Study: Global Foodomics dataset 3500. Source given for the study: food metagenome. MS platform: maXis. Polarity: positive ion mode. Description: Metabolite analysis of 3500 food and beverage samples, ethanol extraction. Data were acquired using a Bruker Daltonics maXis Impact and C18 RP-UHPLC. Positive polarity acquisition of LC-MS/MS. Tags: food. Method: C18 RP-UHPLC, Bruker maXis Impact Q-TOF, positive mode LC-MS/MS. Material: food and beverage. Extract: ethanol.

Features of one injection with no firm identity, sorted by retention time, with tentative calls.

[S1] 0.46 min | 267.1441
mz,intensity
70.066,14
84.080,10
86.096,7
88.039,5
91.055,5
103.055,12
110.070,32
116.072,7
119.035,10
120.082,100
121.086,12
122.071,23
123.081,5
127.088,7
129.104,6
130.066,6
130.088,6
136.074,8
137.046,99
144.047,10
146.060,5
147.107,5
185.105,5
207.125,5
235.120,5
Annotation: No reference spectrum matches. No formula scored well. Low-mass fragments fit 130.088 C6H12NO2+, 130.066 C9H8N+, 127.088 C6H11N2O+, 120.082 C8H10N+, 116.072 C5H10NO2+, 103.055 C8H7+, 91.055 C7H7+, 86.096 C5H12N+, 84.080 C5H10N+, 70.066 C4H8N+.

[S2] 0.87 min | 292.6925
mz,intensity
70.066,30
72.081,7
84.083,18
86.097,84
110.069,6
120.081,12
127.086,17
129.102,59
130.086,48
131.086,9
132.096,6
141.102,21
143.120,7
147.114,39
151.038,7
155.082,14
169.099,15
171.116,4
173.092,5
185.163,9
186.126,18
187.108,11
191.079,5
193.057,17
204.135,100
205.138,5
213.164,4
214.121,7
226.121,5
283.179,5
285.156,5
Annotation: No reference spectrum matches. No formula scored well. Low-mass fragments fit 86.097 C5H12N+, 84.083 C5H10N+, 72.081 C4H10N+, 70.066 C4H8N+.

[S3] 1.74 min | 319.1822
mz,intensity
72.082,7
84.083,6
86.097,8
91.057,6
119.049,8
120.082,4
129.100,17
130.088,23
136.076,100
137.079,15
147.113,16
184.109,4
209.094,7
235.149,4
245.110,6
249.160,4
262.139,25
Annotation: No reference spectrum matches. No formula scored well. Low-mass fragments fit 86.097 C5H12N+, 72.082 C4H10N+.

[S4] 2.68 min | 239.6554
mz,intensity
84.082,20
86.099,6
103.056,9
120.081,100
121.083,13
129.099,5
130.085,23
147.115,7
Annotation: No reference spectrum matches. No formula scored well.

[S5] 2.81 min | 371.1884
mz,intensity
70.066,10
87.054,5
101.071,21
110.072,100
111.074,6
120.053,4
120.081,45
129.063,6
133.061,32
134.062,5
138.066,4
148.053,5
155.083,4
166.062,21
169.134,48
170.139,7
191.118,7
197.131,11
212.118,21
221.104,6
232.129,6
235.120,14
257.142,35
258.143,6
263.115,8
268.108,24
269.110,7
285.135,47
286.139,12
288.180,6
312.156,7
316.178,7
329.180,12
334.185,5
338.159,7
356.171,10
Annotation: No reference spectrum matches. No formula scored well. Mass differences fit C2H2O to 329.180. Low-mass fragments fit 101.071 C4H9N2O+, 87.054 C3H7N2O+, 70.066 C4H8N+.

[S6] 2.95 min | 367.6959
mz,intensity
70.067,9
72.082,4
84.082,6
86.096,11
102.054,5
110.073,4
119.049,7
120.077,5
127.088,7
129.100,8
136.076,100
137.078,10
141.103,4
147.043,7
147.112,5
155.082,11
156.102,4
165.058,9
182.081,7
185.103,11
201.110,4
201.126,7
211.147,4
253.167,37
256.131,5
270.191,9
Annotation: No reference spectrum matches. No formula scored well. Low-mass fragments fit 127.088 C6H11N2O+, 86.096 C5H12N+, 84.082 C5H10N+, 70.067 C4H8N+.

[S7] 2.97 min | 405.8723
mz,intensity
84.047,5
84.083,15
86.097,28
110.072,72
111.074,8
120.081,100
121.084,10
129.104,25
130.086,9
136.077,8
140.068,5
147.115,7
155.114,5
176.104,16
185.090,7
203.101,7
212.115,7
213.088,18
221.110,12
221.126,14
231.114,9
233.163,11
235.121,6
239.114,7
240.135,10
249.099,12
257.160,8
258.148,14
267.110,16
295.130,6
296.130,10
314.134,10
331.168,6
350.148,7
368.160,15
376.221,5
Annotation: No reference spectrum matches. No formula scored well. Low-mass fragments fit 120.081 C8H10N+, 86.097 C5H12N+.

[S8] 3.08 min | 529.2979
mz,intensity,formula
70.066,4,C4H8N+
110.071,16,
115.088,8,C5H11N2O+
131.082,3,
143.082,41,C6H11N2O2+
144.086,4,
157.097,8,C7H13N2O2+
159.077,8,C6H11N2O3+
167.086,3,
169.098,6,C8H13N2O2+
183.150,3,
185.092,10,C8H13N2O3+
195.087,3,
212.103,3,
214.119,22,
215.123,3,
229.155,100,C11H21N2O3+
230.115,4,
230.158,14,
249.098,6,
256.129,5,
267.109,6,
283.142,4,
301.152,8,
316.187,12,
317.191,3,
324.131,4,
369.214,3,
398.208,2,
399.179,4,
511.286,3,
529.300,2,precursor
Annotation: Ion formula probably C26H45N2O7S+. The call may need more than this one scan. Estimated probability 0.51.

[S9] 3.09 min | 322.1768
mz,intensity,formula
60.048,3,
72.083,7,
84.082,13,C5H10N+
87.056,3,
91.055,2,
103.056,4,
113.071,2,
114.092,12,C6H12NO+
119.050,7,C8H7O+
120.081,78,C8H10N+
121.085,6,
129.102,18,C6H13N2O+
130.086,30,C6H12NO2+
136.076,100,C8H10NO+
137.079,12,
141.103,4,
142.089,2,
147.113,26,C6H15N2O2+
148.116,3,
159.113,59,C7H15N2O2+
160.115,5,
175.119,2,
187.107,2,
201.125,3,
219.150,3,
247.145,2,
283.146,12,
310.177,16,
311.182,3,
Annotation: Ion formula probably C16H24N3O4+. Estimated probability 0.67.

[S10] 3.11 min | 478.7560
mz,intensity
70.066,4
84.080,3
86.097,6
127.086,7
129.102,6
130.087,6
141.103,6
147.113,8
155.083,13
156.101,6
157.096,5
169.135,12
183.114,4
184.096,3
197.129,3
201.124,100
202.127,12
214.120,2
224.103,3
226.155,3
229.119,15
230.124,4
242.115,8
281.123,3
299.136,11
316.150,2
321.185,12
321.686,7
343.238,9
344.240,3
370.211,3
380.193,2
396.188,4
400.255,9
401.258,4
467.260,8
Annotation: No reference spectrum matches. No formula scored well. Low-mass fragments fit 147.113 C6H15N2O2+, 86.097 C5H12N+.

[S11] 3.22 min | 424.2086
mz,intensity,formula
84.044,4,
84.081,3,
86.097,5,C5H12N+
102.055,7,C4H8NO2+
110.070,7,
120.080,3,
127.032,4,
127.086,2,
129.103,3,
132.104,7,
136.076,100,C8H10NO+
137.077,7,
147.113,3,
153.069,2,
175.117,2,
202.087,13,C12H12NO2+
203.089,4,
213.124,2,
219.117,2,
220.099,6,C12H14NO3+
229.157,3,
247.109,28,C13H15N2O3+
248.102,3,
249.112,2,
265.118,33,C13H17N2O4+
266.119,6,C17H16NO2+
293.113,3,
295.166,7,C15H23N2O4+
Annotation: [M+H]+ of C20H29N3O7; a weak lead is Glu-Tyr-Leu, CC(C)CC(NC(=O)C(Cc1ccc(O)cc1)NC(=O)C(N)CCC(=O)O)C(=O)O or something close to it. Likely class: Polypeptides. Estimated probability 0.52.
Ranked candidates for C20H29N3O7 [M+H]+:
Glu-Tyr-Ile, CCC(C)C(NC(=O)C(Cc1ccc(O)cc1)NC(=O)C(N)CCC(=O)O)C(=O)O 0.06
Glu-Tyr-Leu, CC(C)CC(NC(=O)C(Cc1ccc(O)cc1)NC(=O)C(N)CCC(=O)O)C(=O)O 0.05
other 0.89

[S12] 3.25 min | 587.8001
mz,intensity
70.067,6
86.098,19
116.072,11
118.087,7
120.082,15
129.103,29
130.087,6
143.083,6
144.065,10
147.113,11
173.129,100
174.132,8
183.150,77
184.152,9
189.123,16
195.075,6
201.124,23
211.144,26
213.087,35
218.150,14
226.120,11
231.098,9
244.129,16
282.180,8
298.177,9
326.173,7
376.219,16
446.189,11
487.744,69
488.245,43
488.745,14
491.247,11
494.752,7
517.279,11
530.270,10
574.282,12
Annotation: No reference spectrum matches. No formula scored well. Low-mass fragments fit 120.082 C8H10N+, 118.087 C5H12NO2+, 116.072 C5H10NO2+, 86.098 C5H12N+, 70.067 C4H8N+.

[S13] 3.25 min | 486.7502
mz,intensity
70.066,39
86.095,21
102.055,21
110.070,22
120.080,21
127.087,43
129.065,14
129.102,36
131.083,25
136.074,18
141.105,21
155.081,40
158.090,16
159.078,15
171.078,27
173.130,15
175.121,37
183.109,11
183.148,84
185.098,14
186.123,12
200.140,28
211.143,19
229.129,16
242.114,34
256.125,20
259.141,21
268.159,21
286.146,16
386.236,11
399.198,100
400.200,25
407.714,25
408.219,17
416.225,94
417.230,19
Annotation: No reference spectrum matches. No formula scored well. Low-mass fragments fit 102.055 C4H8NO2+, 70.066 C4H8N+.

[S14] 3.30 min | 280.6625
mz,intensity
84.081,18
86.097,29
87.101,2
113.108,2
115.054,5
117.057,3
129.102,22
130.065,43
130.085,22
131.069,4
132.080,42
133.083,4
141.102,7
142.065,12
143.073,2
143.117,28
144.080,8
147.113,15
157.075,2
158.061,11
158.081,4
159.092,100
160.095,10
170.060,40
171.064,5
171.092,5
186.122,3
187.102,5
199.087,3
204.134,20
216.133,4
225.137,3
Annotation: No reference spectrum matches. No formula scored well.

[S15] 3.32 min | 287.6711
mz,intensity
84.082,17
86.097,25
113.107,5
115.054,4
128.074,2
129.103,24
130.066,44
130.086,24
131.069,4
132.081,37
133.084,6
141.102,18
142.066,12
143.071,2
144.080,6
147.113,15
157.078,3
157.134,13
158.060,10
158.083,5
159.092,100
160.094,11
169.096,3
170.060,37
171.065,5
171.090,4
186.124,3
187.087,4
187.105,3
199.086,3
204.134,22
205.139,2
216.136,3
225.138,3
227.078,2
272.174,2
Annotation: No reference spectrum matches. No formula scored well. Low-mass fragments fit 86.097 C5H12N+, 84.082 C5H10N+.

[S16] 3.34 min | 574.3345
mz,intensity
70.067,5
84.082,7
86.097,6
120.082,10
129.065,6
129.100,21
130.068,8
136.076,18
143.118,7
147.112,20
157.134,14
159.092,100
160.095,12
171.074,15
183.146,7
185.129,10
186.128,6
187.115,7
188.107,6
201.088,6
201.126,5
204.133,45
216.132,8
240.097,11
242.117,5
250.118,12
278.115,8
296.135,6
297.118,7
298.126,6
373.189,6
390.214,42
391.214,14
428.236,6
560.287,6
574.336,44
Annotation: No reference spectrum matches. No formula scored well. Low-mass fragments fit 120.082 C8H10N+, 86.097 C5H12N+, 84.082 C5H10N+, 70.067 C4H8N+.
